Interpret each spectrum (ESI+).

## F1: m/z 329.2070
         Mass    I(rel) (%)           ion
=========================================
     168.1016           100   C9H14NO2+
     329.2065            55 C16H29N2O5+ precursor
     186.1122            17   C9H16NO3+
     162.1122            15   C7H16NO3+
     270.1334             9 C13H20NO5+ (C3H9N lost)
      86.0965             5     C5H12N+
      85.0284             5     C4H5O2+
     103.0387             3
     114.0659             3
     140.1068             2
     144.1018             2
     100.0393             2
     104.0425             1
-> C16H29N2O5+; most likely C16H28N2O5 as [M+H]+. No structure assigned. Confidence 0.82. RT = 121 s.
Ranked candidates for C16H28N2O5 [M+H]+: 18% C[N+](C)(C)CC(CC(=O)[O-])OC(=O)CCC(=O)N1CCCCC1 (in silico); 82% something else

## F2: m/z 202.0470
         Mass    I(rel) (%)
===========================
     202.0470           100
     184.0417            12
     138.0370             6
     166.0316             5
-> Ion formula C9H9NNaO3+; adduct and structure open. Another ion of the same compound would help confirm this. RT = 90 s

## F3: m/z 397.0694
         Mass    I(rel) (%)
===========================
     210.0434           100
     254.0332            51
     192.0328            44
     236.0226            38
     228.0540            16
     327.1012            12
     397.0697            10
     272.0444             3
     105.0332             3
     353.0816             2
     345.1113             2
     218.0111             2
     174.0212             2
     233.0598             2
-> Tentative formulas, best first: C16H17N2O8S+ (score 0.76, explains 89%). Top candidate: [M+H]+ of C16H16N2O8S. Assuming C16H17N2O8S+: peaks explained: 254.0332 C7H12NO7S+, 236.0226 C7H10NO6S+, 210.0434 C6H12NO5S+, 192.0328 C6H10NO4S+. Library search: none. RT = 91 s

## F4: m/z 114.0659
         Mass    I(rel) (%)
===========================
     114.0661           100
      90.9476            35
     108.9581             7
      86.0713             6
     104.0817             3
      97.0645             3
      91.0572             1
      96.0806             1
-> Tentative composition C4H8N3O+. RT = 128 s

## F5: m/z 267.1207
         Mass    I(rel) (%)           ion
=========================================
     267.1203           100 C12H20NaO5+ precursor
     209.1166            12 C12H17O3+ (H3NaO2 lost)
     249.1478             8
      99.0439             5     C5H7O2+
     189.1270             5
     125.0595             5     C7H9O2+
     123.0802             5     C8H11O+
     191.1060             4 C12H15O2+ (H5NaO3 lost)
     149.0960             4    C10H13O+
     111.0801             4     C7H11O+
     207.1377             4
     231.1369             4
     167.1063             4   C10H15O2+
     210.1314             3
-> C12H20NaO5+; most likely C12H20O5 as [M+Na]+. No structure assigned. Confidence 0.87. RT = 139 s

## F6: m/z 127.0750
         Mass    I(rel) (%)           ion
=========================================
      81.0699           100 C6H9+ (CH2O2 lost)
     109.0283            54
     127.0746            48 C7H11O2+ precursor
      85.0648            43 C5H9O+ (C2H2O lost)
      83.0491            38 C5H7O+ (C2H4O lost)
      81.0336            31 C5H5O+ (C2H6O lost)
     109.0646            29 C7H9O+ (H2O lost)
      79.0543            23 C6H7+ (CH4O2 lost)
     109.1011            19
      85.0285            18 C4H5O2+ (C3H6 lost)
      99.0440            14 C5H7O2+ (C2H4 lost)
      99.0801             6 C6H11O+ (CO lost)
      83.0853             5 C6H11+ (CO2 lost)
      97.0643             5 C6H9O+ (CH2O lost)
-> C7H11O2+; most likely C7H10O2 as [M+H]+. No structure assigned. Confidence 0.78. RT = 95 s.
Ranked candidates for C7H10O2 [M+H]+: 4% 2-oxohept-3-enal, CCCC=CC(=O)C=O; 4% 5-propylfuran-3-one, CCCC1=CC(=O)CO1; 4% 2-propylbut-2-enedial, CCCC(C=O)=CC=O; 4% 4-oxohept-2-enal, CCCC(=O)C=CC=O; 84% something else

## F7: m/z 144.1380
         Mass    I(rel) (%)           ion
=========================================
     144.1380           100 C8H18NO+ precursor
     126.1275            47 C8H16N+ (H2O lost)
     109.1010            31 C8H13+ (H2O + NH3 lost)
      84.9597            15
      98.0599             7
      84.0807             6 C5H10N+ (C3H8O lost)
      83.0856             6 C6H11+ (C2H7NO lost)
      98.0962             4 C6H12N+ (C2H6O lost)
      81.0699             3 C6H9+ (C2H9NO lost)
     102.9700             3
      85.0648             2 C5H9O+ (C3H9N lost)
     126.0912             2
     102.0909             2 C5H12NO+ (C3H6 lost)
     127.1115             2 C8H15O+ (NH3 lost)
-> C8H18NO+; most likely C8H17NO as [M+H]+. No structure assigned. Confidence 0.75. RT = 80 s

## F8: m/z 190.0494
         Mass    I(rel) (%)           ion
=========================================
     162.0547           100 C9H8NO2+ (CO lost)
     190.0495            69 C10H8NO3+ precursor
      81.0335            12      C5H5O+
     120.0806             5
-> C10H8NO3+; most likely C10H7NO3 as [M+H]+. No structure assigned. Confidence 0.86. RT = 82 s.
Ranked candidates for C10H7NO3 [M+H]+: 41% Kynurenic acid, O=C(O)c1cc(=O)c2ccccc2[nH]1; 5% (8-hydroxyquinolin-2-yl) formate, O=COc1ccc2cccc(O)c2n1; 54% something else

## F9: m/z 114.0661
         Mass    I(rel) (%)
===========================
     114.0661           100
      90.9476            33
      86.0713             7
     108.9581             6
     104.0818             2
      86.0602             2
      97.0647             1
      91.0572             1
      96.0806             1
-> Tentative composition C4H8N3O+. RT = 81 s

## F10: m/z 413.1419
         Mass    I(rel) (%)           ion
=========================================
     136.0616           100 C5H6N5+ protonated adenine
     162.0408            79    C6H4N5O+
     281.0988            37 C10H13N6O4+ from *n1cnc2c(NC(=O)NC(C(=O)O)C(C)O)ncnc21
     120.0654            13 C4H10NO3+ from *NC(C(=O)O)C(C)O
     268.1028             2
-> Likely N6-Threonylcarbamoyladenosine, CC(O)C(NC(=O)Nc1ncnc2c1ncn2C1OC(CO)C(O)C1O)C(=O)O (C15H20N6O8, [M+H]+). Likely class: Purine nucleosides. Confidence 0.76. RT = 112 s.
Ranked candidates for C15H20N6O8 [M+H]+: 76% N6-Threonylcarbamoyladenosine, CC(O)C(NC(=O)Nc1ncnc2c1ncn2C1OC(CO)C(O)C1O)C(=O)O; 24% something else

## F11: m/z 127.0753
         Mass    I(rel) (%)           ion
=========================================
      81.0699           100 C6H9+ (CH2O2 lost)
     127.0750            57 C7H11O2+ precursor
      85.0648            55 C5H9O+ (C2H2O lost)
     109.0283            46
     109.0646            42 C7H9O+ (H2O lost)
      83.0492            32 C5H7O+ (C2H4O lost)
      99.0440            30 C5H7O2+ (C2H4 lost)
      79.0543            21 C6H7+ (CH4O2 lost)
      85.0284            20 C4H5O2+ (C3H6 lost)
      81.0336            20 C5H5O+ (C2H6O lost)
      84.0808            10
      99.0807             8 C6H11O+ (CO lost)
     109.1009             7
      97.0648             3
-> C7H11O2+; most likely C7H10O2 as [M+H]+. No structure assigned. Confidence 0.79. RT = 84 s.
Ranked candidates for C7H10O2 [M+H]+: 4% 2-oxohept-3-enal, CCCC=CC(=O)C=O; 4% 5-propylfuran-3-one, CCCC1=CC(=O)CO1; 4% 2-propylbut-2-enedial, CCCC(C=O)=CC=O; 4% 4-oxohept-2-enal, CCCC(=O)C=CC=O; 84% something else

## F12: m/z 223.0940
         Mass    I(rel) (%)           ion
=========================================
     223.0937           100 C10H16NaO4+ precursor
     177.0903            11
      95.0488            10      C6H7O+
     163.0751             9 C10H11O2+ (H5NaO2 lost)
     165.0905             8 C10H13O2+ (H3NaO2 lost)
     163.1109             7
     135.0799             7
     148.0584             7
     205.1217             6
      99.0441             6     C5H7O2+
     109.0648             6      C7H9O+
     177.1271             6
      91.0538             5       C7H7+
     205.0830             5 C10H14NaO3+ (H2O lost)
-> C10H16NaO4+; most likely C10H16O4 as [M+Na]+. No structure assigned. Confidence 0.82. RT = 107 s

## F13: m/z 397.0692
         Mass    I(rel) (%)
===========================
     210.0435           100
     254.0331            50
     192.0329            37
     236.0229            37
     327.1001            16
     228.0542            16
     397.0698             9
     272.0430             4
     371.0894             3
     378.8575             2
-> Tentative formulas, best first: C16H17N2O8S+ (score 0.75, explains 83%). Top candidate: [M+H]+ of C16H16N2O8S. Assuming C16H17N2O8S+: main product ions: 254.0331 C7H12NO7S+, 236.0229 C7H10NO6S+, 210.0435 C6H12NO5S+, 192.0329 C6H10NO4S+. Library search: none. RT = 99 s

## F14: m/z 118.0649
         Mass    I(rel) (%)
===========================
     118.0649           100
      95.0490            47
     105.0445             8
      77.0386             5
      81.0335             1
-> Tentative composition C8H8N+. RT = 92 s

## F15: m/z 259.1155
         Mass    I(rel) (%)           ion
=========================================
     139.0752           100    C8H11O2+
     167.0700            40 C9H11O3+ (C3H8O3 lost)
      93.0698            31       C7H9+
     111.0803            27     C7H11O+
     121.0646            25      C8H9O+
     259.1175            21 C12H19O6+ precursor
     129.0544             9     C6H9O3+
     125.0593             8     C7H9O2+
      83.0856             6      C6H11+
     192.0333             6
      79.0543             5       C6H7+
      97.0646             5      C6H9O+
     160.0276             4
     185.0806             4 C9H13O4+ (C3H6O2 lost)
-> C12H19O6+; most likely C12H18O6 as [M+H]+. No structure assigned. Confidence 0.72. RT = 115 s

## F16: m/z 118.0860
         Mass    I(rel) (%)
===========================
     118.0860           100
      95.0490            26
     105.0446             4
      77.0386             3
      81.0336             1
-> Tentative composition C5H12NO2+. RT = 96 s

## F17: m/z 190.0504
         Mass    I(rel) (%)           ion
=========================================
     162.0547           100 C9H8NO2+ (CO lost)
     190.0494            69 C10H8NO3+ precursor
      81.0335            11      C5H5O+
     120.0806             9
     144.1018             1
     173.0342             1
-> Tentative composition C10H8NO3+. Confidence 0.54. RT = 89 s.
Ranked candidates for C10H7NO3 [M+H]+: 41% Kynurenic acid, O=C(O)c1cc(=O)c2ccccc2[nH]1; 59% something else

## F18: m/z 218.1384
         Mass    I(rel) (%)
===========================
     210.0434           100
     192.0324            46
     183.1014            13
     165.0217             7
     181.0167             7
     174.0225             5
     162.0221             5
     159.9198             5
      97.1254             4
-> Ion formula C10H20NO4+; adduct and structure open. A better scan would help confirm this. Some main peaks are unassigned, so the spectrum may be mixed. RT = 85 s

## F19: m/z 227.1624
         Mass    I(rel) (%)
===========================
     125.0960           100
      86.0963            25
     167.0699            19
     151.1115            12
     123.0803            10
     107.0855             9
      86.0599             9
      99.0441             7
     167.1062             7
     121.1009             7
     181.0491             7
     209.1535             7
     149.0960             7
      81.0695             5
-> Fragments with one fitting formula: 151.1115 C10H15O+, 123.0803 C8H11O+, 121.1009 C9H13+, 107.0855 C8H11+, 99.0441 C5H7O2+, 81.0695 C6H9+. No confident formula. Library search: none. RT = 107 s

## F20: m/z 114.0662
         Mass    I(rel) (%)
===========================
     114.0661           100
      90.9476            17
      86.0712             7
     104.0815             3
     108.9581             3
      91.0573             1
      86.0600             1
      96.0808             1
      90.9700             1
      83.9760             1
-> Tentative composition C4H8N3O+. RT = 95 s

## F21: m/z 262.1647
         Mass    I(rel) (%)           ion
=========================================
     124.0839           100
     244.0972            91
     209.1165            89 C12H17O3+ (2 H2O + NH3 lost)
     167.1059            84 C10H15O2+ (C2H9NO3 lost)
      81.0699            68       C6H9+
     191.1061            62 C12H15O2+ (H9NO3 lost)
      96.0885            61
     171.0477            56
     203.0813            55
     245.1374            55 C12H21O5+ (NH3 lost)
     129.0541            45     C6H9O3+
     123.0806            45     C8H11O+
     167.0699            41 C9H11O3+ (C3H13NO2 lost)
     188.0376            40
-> Tentative composition C12H24NO5+. Confidence 0.79. RT = 141 s

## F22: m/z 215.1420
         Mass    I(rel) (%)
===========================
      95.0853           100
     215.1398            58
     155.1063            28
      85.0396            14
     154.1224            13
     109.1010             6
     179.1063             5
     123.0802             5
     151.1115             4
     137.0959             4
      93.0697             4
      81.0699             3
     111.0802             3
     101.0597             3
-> Fragments with one fitting formula: 109.1010 C8H13+, 95.0853 C7H11+. No confident formula. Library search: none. RT = 149 s

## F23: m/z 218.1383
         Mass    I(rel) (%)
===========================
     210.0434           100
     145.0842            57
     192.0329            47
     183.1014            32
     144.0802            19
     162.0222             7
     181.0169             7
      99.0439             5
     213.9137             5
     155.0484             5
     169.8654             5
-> Ion formula C10H20NO4+; adduct and structure open. A better scan would help confirm this. Some main peaks are unassigned, so the spectrum may be mixed. RT = 91 s

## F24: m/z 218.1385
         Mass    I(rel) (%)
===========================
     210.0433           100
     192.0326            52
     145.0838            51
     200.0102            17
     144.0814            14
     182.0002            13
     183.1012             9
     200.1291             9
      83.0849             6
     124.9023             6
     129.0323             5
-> Ion formula C10H20NO4+; adduct and structure open. A better scan would help confirm this. Some main peaks are unassigned, so the spectrum may be mixed. RT = 102 s

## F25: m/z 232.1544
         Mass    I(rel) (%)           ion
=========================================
      86.0963           100     C5H12N+
     100.0393            42    C4H6NO2+
     186.0913            39
     186.1116            34 C9H16NO3+ (C2H6O lost)
      85.0283            33     C4H5O2+
     189.0656            28
     168.1016            27 C9H14NO2+ (C2H8O2 lost)
     101.0231            20     C4H5O3+
     214.1060            15
     217.0914            14
     204.1016            13
     217.1102            12
     145.0654            12
     173.1171            11 C9H17O3+ (C2H5NO lost)
-> Tentative composition C11H22NO4+. Confidence 0.83. RT = 141 s

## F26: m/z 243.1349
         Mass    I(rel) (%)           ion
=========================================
     130.0497           100    C5H8NO3+
      84.0444            29     C4H6NO+
     129.0655            16   C5H9N2O2+
     147.0761            13 C5H11N2O3+ (C6H8O lost)
     114.0911            12    C6H12NO+
      86.0963            10     C5H12N+
     197.1283             8 C10H17N2O2+ (CH2O2 lost)
      83.0603             7     C4H7N2+
     123.0801             6     C8H11O+
     101.0709             5    C4H9N2O+
      97.0646             4
     225.1234             4
     243.1333             3 C11H19N2O4+ precursor
      95.0855             3
-> C11H19N2O4+; most likely C11H18N2O4 as [M+H]+. No structure assigned. Likely class: Carboxylic acids and derivatives. Confidence 0.73. RT = 114 s

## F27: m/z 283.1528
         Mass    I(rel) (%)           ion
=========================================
     283.1519           100 C15H23O5+ precursor
     265.1421            68 C15H21O4+ (H2O lost)
     247.1324            23 C15H19O3+ (2 H2O lost)
      99.0439            22     C5H7O2+
     207.1012            13 C12H15O3+ (C3H8O2 lost)
      99.0803            13     C6H11O+
      95.0490            13      C6H7O+
     205.1219            12 C13H17O2+ (C2H6O3 lost)
     123.0803             9     C8H11O+
     229.1220             8 C15H17O2+ (3 H2O lost)
     189.0907             8 C12H13O2+ (C3H10O3 lost)
     109.0647             7      C7H9O+
     165.0907             7   C10H13O2+
     219.1376             7 C14H19O2+ (CH2O2 + H2O lost)
-> Tentative composition C15H23O5+. A better scan would help confirm this. Confidence 0.81. RT = 152 s

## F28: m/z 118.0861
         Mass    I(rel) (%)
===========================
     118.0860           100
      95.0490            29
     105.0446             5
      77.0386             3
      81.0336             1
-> Tentative composition C5H12NO2+. RT = 84 s

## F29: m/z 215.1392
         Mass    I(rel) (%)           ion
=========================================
     154.1224           100 C9H16NO+ (CH3NO2 lost)
     172.1329            24 C9H18NO2+ (HNCO lost)
     109.1011            21      C8H13+
     137.0959            17 C9H13O+ (CH6N2O2 lost)
      95.0854            16      C7H11+
     215.1405             8 C10H19N2O3+ precursor
     155.1063             7 C9H15O2+ (CH4N2O lost)
     119.0854             5 C9H11+ (CH8N2O3 lost)
     173.0593             5
      91.0542             4       C7H7+
      93.0698             3
     136.1120             3
     172.0501             3
     145.0645             3
-> Tentatively Dethiobiotin, CC1NC(=O)NC1CCCCCC(=O)O or a related isomer (C10H18N2O3, [M+H]+). Confidence 0.62. RT = 153 s.
Ranked candidates for C10H18N2O3 [M+H]+: 48% Dethiobiotin, CC1NC(=O)NC1CCCCCC(=O)O; 11% 2-[1-[(carbamoylamino)methyl]cyclohexyl]acetic acid, NC(=O)NCC1(CC(=O)O)CCCCC1; 41% something else

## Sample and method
Study organism: Homo sapiens
Instrument: Q Exactive
Study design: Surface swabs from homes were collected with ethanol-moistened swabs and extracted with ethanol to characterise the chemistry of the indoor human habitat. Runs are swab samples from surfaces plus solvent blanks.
Extract: ethanol
Setting: house
Material: surface swab
Title: Homechem LCMS data
